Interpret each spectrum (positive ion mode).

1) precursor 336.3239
319.299 (55), 301.287 (38, C22H37+ loss of H2O + NH3), 151.096 (90), 109.101 (55, C8H13+), 97.101 (44, C7H13+), 95.085 (81, C7H11+), 89.059 (100), 85.101 (36, C6H13+), 83.085 (50, C6H11+), 81.070 (75, C6H9+)
Call: Best ion formula, uncertain: C22H42NO+. Estimated probability 0.87. Eluted at 10.7 min.

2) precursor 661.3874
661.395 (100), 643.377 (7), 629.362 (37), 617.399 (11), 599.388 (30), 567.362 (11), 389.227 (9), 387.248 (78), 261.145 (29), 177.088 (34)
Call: Formula candidates: C35H58NaO10+ (score 0.17, explains 97%). Mass differences fit CH4O to 629.362, CO2 to 617.399. Eluted at 10.9 min.

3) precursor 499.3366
387.213 (7), 313.233 (19), 243.098 (11, C8H20O6P+), 145.121 (53, C8H17O2+), 131.106 (20, C7H15O2+), 109.100 (6, C8H13+), 101.096 (5, C6H13O+), 98.984 (5, H4O4P+), 95.085 (5, C7H11+), 89.059 (100, C4H9O2+)
Call: Likely formula C24H51O8P ([M+H]+, ion C24H52O8P+). Estimated probability 0.89. Eluted at 10.9 min.

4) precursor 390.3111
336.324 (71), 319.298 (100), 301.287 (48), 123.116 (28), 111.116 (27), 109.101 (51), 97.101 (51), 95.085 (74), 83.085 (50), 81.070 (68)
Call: Small ions: 123.116 C9H15+, 111.116 C8H15+, 109.101 C8H13+, 97.101 C7H13+, 95.085 C7H11+, 83.085 C6H11+, 81.070 C6H9+. Eluted at 11.0 min.

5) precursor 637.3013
637.303 (23, C33H51O8P2+ precursor), 581.239 (100, C29H43O8P2+ loss of C4H8), 525.177 (48, C25H35O8P2+), 469.115 (14, C21H27O8P2+), 413.054 (4), 393.084 (23, C15H23O8P2+), 337.022 (46, C11H15O8P2+), 239.045 (8, C11H12O4P+), 147.116 (18, C11H15+), 83.049 (13, C5H7O+)
Call: Tentatively CC(C)(C)c1ccc(OP2(=O)OCC3(CO2)COP(=O)(Oc2ccc(C(C)(C)C)cc2C(C)(C)C)OC3)c(C(C)(C)C)c1 (C33H50O8P2, [M+H]+). Estimated probability 0.63. Eluted at 11.0 min.
Possible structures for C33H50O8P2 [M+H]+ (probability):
  CC(C)(C)c1ccc(OP2(=O)OCC3(CO2)COP(=O)(Oc2ccc(C(C)(C)C)cc2C(C)(C)C)OC3)c(C(C)(C)C)c1 (0.63)
  something else (0.37)

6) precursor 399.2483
399.252 (15, C18H40O7P+ precursor), 299.160 (39, C12H28O6P+), 199.072 (100, C6H16O5P+), 175.012 (12), 143.010 (16, C2H8O5P+), 109.100 (12, C8H13+), 101.095 (38, C6H13O+), 98.984 (17, H4O4P+), 95.085 (11, C7H11+), 83.085 (32, C6H11+)
Call: [M+H]+ of C18H39O7P, probably Tri(butoxyethyl)phosphate, CCCCOCCOP(=O)(OCCOCCCC)OCCOCCCC. Estimated probability 0.72. Eluted at 11.1 min.
Possible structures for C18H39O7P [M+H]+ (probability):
  Tri(butoxyethyl)phosphate, CCCCOCCOP(=O)(OCCOCCCC)OCCOCCCC (0.72)
  something else (0.28)

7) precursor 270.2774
270.278 (100, C17H36NO+ precursor), 214.215 (1), 186.220 (1), 158.153 (29, C9H20NO+), 130.158 (1, C8H20N+), 88.075 (1)
Call: [M+H]+ of C17H35NO, probably N-octylnonanamide, CCCCCCCCNC(=O)CCCCCCCC. Estimated probability 0.71. Eluted at 11.1 min.
Possible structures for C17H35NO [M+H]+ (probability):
  N-octylnonanamide, CCCCCCCCNC(=O)CCCCCCCC (0.71)
  7-methyl-N-octyloctanamide, CCCCCCCCNC(=O)CCCCCC(C)C (0.08)
  something else (0.21)

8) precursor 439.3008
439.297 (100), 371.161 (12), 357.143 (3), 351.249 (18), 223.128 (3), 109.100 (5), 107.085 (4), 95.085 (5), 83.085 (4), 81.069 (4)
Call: Small ions: 109.100 C8H13+, 107.085 C8H11+, 95.085 C7H11+, 83.085 C6H11+, 81.069 C6H9+. Eluted at 11.2 min.

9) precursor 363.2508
226.950 (3), 158.963 (12), 149.022 (100, C8H5O3+), 99.116 (5, C7H15+), 90.976 (22)
Call: Tentatively Diheptyl phthalate, CCCCCCCOC(=O)c1ccccc1C(=O)OCCCCCCC or a related isomer (C22H34O4, [M+H]+). Estimated probability 0.56. Eluted at 11.3 min.
Possible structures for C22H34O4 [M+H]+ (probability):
  Diheptyl phthalate, CCCCCCCOC(=O)c1ccccc1C(=O)OCCCCCCC (0.56)
  Diisoheptyl phthalate, CC(C)CCCCOC(=O)c1ccccc1C(=O)OCCCCC(C)C (0.12)
  bis(2-ethylpentyl) benzene-1,2-dicarboxylate, CCCC(CC)COC(=O)c1ccccc1C(=O)OCC(CC)CCC (0.04)
  bis(2,4-dimethylpentan-3-yl) benzene-1,2-dicarboxylate, CC(C)C(OC(=O)c1ccccc1C(=O)OC(C(C)C)C(C)C)C(C)C (0.03)
  something else (0.25)

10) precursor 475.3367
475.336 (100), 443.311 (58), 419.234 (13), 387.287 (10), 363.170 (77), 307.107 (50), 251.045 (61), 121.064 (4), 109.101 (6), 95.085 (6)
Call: Mass differences fit CH4O to 443.311. Small ions: 121.064 C8H9O+, 109.101 C8H13+, 95.085 C7H11+. Eluted at 11.4 min.

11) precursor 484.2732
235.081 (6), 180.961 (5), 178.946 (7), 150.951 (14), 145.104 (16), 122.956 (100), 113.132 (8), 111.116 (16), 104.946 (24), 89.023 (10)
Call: Formula candidates: C22H46NO6S2+ (score 0.08, explains 97%). Small ions: 113.132 C8H17+, 111.116 C8H15+, 89.023 C3H5O3+. Eluted at 11.4 min.

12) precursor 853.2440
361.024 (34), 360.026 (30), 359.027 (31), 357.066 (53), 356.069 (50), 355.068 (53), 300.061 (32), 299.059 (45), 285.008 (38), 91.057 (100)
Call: Unassigned. Eluted at 11.5 min.

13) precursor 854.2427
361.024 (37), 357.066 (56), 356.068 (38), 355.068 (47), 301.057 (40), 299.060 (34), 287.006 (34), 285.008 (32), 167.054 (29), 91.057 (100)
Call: No confident match or formula. Eluted at 11.5 min.

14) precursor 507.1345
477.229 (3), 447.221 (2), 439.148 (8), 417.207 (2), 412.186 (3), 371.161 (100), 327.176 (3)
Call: Formula candidates: C28H28O5PS+ (score 0.17, explains 67%). Eluted at 11.6 min.

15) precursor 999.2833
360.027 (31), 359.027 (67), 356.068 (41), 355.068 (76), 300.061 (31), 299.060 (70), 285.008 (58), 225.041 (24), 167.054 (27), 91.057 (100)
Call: Likely siloxane background ion. Estimated probability 0.95. Eluted at 11.6 min.

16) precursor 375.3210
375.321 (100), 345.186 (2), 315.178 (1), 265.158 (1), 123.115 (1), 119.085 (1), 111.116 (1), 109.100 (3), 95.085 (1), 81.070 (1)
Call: Small ions: 119.085 C9H11+, 111.116 C8H15+, 109.100 C8H13+, 95.085 C7H11+, 81.070 C6H9+. Eluted at 11.7 min.

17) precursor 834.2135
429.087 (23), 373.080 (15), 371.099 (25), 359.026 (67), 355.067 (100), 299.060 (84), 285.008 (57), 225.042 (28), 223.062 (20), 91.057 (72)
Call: Likely siloxane background ion. Estimated probability 0.95. Eluted at 12.7 min.

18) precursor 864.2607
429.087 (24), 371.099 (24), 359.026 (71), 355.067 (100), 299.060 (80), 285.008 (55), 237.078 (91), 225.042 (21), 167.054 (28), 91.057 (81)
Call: Likely siloxane background ion. Estimated probability 0.95. Eluted at 12.9 min.

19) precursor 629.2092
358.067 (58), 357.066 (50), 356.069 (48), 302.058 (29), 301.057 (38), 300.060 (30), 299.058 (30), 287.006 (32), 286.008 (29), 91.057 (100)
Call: No annotation. Eluted at 12.9 min.

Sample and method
Source given for the study: environmental samples
Instrument: Q Exactive
Preparation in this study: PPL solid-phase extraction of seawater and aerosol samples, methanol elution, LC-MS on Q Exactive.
Time: bloom 2A
Extract: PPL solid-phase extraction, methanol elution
Dataset: IIN - MART2018 Sea Spray Aerosol
Accession: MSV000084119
